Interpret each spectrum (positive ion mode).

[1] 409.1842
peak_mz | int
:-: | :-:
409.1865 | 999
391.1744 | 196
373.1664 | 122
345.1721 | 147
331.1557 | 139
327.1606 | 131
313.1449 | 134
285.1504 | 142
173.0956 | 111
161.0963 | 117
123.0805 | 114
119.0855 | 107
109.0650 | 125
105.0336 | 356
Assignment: Likely formula C21H28O8 ([M+H]+, ion C21H29O8+). A better scan would help confirm this. Observed at 399 s.
Fragment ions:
  105.0336 = C7H5O+
  109.0650 = C7H9O+
  119.0855 = C9H11+
  123.0805 = C8H11O+
  161.0963 = C11H13O+
  173.0956 = C12H13O+
  391.1744 = C21H27O7+ loss of H2O
  409.1865 = precursor

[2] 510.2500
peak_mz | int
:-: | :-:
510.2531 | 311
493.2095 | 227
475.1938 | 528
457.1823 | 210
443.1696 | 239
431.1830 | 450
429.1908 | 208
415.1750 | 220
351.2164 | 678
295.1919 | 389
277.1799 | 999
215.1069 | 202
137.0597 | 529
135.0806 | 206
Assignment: Candidate ion formulas, none certain: C29H36NO7+ 0.31. Low-mass fragments fit 137.0597 C8H9O2+, 135.0806 C9H11O+. Observed at 403 s.

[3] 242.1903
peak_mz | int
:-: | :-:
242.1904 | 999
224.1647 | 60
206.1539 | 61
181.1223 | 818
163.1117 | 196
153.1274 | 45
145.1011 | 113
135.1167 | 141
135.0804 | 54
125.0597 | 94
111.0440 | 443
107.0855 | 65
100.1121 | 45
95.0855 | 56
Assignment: Low-mass fragments fit 145.1011 C11H13+, 135.1167 C10H15+, 107.0855 C8H11+, 95.0855 C7H11+. Observed at 412 s.

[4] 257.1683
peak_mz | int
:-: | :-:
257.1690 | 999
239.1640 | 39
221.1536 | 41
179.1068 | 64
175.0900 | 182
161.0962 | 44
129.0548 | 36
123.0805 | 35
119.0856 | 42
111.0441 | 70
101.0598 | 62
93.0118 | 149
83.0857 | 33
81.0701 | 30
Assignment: Likely formula C13H24N2OS ([M+H]+, ion C13H25N2OS+). A better scan would help confirm this. Observed at 417 s.
Fragment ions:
  81.0701 = C6H9+
  83.0857 = C6H11+
  119.0856 = C9H11+
  123.0805 = C8H11O+
  175.0900 = C7H15N2OS+ loss of C6H10
  257.1690 = precursor

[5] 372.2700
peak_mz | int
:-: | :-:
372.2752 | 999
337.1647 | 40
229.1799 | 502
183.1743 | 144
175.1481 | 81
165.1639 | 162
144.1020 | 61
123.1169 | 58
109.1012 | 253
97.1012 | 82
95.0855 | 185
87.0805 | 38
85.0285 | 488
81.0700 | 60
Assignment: Low-mass fragments fit 165.1639 C12H21+, 144.1020 C7H14NO2+, 123.1169 C9H15+, 109.1012 C8H13+, 97.1012 C7H13+, 95.0855 C7H11+, 87.0805 C5H11O+, 85.0285 C4H5O2+, 81.0700 C6H9+. Observed at 417 s.

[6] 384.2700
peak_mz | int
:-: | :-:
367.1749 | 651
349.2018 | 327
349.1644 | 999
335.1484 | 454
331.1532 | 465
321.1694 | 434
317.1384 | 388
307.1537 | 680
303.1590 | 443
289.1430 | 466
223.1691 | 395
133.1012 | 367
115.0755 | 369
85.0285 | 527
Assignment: Low-mass fragments fit 133.1012 C10H13+, 115.0755 C6H11O2+, 85.0285 C4H5O2+. Observed at 422 s.

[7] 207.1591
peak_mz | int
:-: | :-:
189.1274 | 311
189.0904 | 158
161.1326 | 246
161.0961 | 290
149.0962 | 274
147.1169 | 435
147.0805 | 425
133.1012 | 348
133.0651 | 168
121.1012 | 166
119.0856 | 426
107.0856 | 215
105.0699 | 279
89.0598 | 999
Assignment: Tentatively Triethylene glycol monobutyl ether, CCCCOCCOCCOCCO or a related isomer (C10H22O4, [M+H]+). Observed at 424 s.

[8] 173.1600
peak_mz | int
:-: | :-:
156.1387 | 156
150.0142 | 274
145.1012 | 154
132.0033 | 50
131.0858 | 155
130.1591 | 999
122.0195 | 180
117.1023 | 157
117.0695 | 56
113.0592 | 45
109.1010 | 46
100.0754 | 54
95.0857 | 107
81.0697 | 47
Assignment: No confident match or formula. Observed at 432 s.

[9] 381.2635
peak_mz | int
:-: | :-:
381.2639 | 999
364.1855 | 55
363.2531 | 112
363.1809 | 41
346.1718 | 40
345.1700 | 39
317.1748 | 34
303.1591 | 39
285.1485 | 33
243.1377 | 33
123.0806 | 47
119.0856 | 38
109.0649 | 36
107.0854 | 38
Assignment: Likely formula C22H36O5 ([M+H]+, ion C22H37O5+). Observed at 444 s.
Fragment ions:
  107.0854 = C8H11+
  109.0649 = C7H9O+
  119.0856 = C9H11+
  123.0806 = C8H11O+
  363.2531 = C22H35O4+ loss of H2O
  381.2639 = precursor

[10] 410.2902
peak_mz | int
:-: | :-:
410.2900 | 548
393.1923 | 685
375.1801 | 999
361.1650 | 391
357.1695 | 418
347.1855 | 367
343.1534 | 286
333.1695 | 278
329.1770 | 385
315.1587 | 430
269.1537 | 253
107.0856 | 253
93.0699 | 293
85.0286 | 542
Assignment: Best ion formula, uncertain: C23H40NO5+. Some main peaks are unassigned, so the spectrum may be mixed. Observed at 447 s.

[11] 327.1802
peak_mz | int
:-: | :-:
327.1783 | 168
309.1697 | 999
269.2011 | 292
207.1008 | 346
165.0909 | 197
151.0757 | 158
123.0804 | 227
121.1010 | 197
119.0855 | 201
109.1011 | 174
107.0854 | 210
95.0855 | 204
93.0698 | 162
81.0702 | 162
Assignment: Likely formula C17H26O6 ([M+H]+, ion C17H27O6+). Observed at 461 s.
Fragment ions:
  81.0702 = C6H9+
  93.0698 = C7H9+
  95.0855 = C7H11+
  107.0854 = C8H11+
  109.1011 = C8H13+
  119.0855 = C9H11+
  121.1010 = C9H13+
  123.0804 = C8H11O+
  151.0757 = C9H11O2+
  165.0909 = C10H13O2+
  207.1008 = C12H15O3+
  309.1697 = C17H25O5+ loss of H2O
  327.1783 = precursor

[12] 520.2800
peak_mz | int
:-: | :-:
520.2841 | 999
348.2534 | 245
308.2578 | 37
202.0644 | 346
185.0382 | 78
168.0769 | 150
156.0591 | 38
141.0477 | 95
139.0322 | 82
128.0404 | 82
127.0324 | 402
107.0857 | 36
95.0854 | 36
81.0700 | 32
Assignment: Candidate ion formulas, none certain: C22H42N5O7S+ 0.38. Low-mass fragments fit 168.0769 C7H10N3O2+, 107.0857 C8H11+, 95.0854 C7H11+, 81.0700 C6H9+. Observed at 462 s.

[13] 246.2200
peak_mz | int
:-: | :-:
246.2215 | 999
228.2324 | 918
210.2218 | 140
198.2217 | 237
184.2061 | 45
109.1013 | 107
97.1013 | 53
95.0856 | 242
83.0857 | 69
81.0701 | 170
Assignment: Low-mass fragments fit 109.1013 C8H13+, 97.1013 C7H13+, 95.0856 C7H11+, 83.0857 C6H11+, 81.0701 C6H9+. Observed at 492 s.

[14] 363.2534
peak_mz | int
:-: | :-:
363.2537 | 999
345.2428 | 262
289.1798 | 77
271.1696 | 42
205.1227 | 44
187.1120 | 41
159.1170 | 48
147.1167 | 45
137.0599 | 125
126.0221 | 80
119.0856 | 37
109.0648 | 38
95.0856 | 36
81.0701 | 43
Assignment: Likely formula C22H34O4 ([M+H]+, ion C22H35O4+). Observed at 500 s.
Fragment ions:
  81.0701 = C6H9+
  95.0856 = C7H11+
  109.0648 = C7H9O+
  119.0856 = C9H11+
  137.0599 = C8H9O2+
  147.1167 = C11H15+
  159.1170 = C12H15+
  187.1120 = C13H15O+
  205.1227 = C13H17O2+
  289.1798 = C18H25O3+ loss of C4H10O
  345.2428 = C22H33O3+ loss of H2O
  363.2537 = precursor

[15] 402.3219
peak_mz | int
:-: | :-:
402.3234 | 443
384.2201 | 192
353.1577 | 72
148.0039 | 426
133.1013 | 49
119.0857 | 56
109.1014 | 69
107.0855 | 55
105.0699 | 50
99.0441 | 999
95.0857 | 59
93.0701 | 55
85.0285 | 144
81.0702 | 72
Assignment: Composition C22H44NO5+; not identified further. A better scan would help confirm this. Observed at 502 s.
Fragment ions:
  81.0702 = C6H9+
  85.0285 = C4H5O2+
  93.0701 = C7H9+
  95.0857 = C7H11+
  99.0441 = C5H7O2+
  105.0699 = C8H9+
  107.0855 = C8H11+
  109.1014 = C8H13+
  119.0857 = C9H11+
  133.1013 = C10H13+
  402.3234 = precursor

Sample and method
Source given for the study: environmental samples
Mass spectrometer: Q Exactive
Preparation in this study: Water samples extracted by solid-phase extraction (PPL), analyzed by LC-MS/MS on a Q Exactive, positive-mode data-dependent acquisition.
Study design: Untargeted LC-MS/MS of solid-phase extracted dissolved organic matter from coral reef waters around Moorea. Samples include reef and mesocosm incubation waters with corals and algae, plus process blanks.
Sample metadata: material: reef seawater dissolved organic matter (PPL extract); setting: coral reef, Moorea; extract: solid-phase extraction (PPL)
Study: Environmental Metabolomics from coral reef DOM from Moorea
